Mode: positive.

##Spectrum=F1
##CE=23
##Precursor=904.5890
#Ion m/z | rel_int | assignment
98.0379 | 8.16 | 
102.1280 | 9.88 | 
104.1070 | 76.17 | 
162.0516 | 8.35 | 
184.0733 | 67.68 | C5H15NO4P+
202.0888 | 13.31 | 
207.9751 | 9.00 | 
228.9557 | 10.00 | 
228.9673 | 10.57 | 
238.9060 | 8.88 | 
253.7231 | 8.63 | 
268.9530 | 8.58 | 
297.2240 | 8.30 | 
302.1361 | 100.00 | C10H25NO7P+
349.1778 | 7.85 | C16H30O6P+
542.4921 | 11.74 | C36H64NO2+
550.2503 | 10.15 | 
627.5344 | 24.24 | C41H71O4+
666.4832 | 31.81 | 
669.5247 | 8.68 | 
692.3990 | 8.75 | 
719.4600 | 11.76 | 
725.5549 | 38.55 | C42H77O9+
726.5595 | 17.74 | 
773.5356 | 23.58 | C45H76NO7P+•
786.6002 | 38.38 | C44H85NO8P+
869.0027 | 9.05 | 
$$$$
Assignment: Tentative composition C47H87NO13P+. Confidence 0.59. Elutes at 6.8 min.

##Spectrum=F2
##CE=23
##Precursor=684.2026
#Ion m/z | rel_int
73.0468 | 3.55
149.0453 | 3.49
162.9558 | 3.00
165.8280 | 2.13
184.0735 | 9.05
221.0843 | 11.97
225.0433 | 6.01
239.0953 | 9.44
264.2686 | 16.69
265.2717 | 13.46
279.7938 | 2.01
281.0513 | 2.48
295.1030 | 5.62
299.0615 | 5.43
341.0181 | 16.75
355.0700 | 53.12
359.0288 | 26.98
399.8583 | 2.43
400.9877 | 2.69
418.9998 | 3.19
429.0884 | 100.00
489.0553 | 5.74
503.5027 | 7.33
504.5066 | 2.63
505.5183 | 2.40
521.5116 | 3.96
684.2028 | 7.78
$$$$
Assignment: Reads as siloxane background ion. Confidence 0.95. Elutes at 6.8 min.

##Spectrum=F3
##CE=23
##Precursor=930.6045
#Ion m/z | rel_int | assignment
111.1062 | 6.37 | 
228.9650 | 11.69 | 
286.9900 | 100.00 | 
653.5466 | 7.84 | C36H78O7P+
654.5538 | 25.44 | 
666.4846 | 17.49 | C38H69NO6P+
667.4838 | 11.27 | 
725.5562 | 29.69 | C42H77O9+
726.5629 | 15.15 | C38H81NO9P+
727.5642 | 19.36 | C42H80O7P+
773.5339 | 9.21 | C42H78O10P+
$$$$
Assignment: Likely the lipid PI 40:5 (C49H85O13P, [M+NH4]+). Another ion of the same compound would help confirm this. Confidence 0.87. Elutes at 6.8 min.

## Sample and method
Source: Homo sapiens
Instrument: Thermo Orbitrap Exploris 240
Study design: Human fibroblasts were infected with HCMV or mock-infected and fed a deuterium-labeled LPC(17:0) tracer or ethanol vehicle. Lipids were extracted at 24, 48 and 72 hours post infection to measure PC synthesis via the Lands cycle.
Run details: time: 48 hours post infection; material: cultured fibroblast cells; strain: HFF-hTERT fibroblasts; treatment: mock infection; sample source: Primary human fibroblast cells (HFF)
Title: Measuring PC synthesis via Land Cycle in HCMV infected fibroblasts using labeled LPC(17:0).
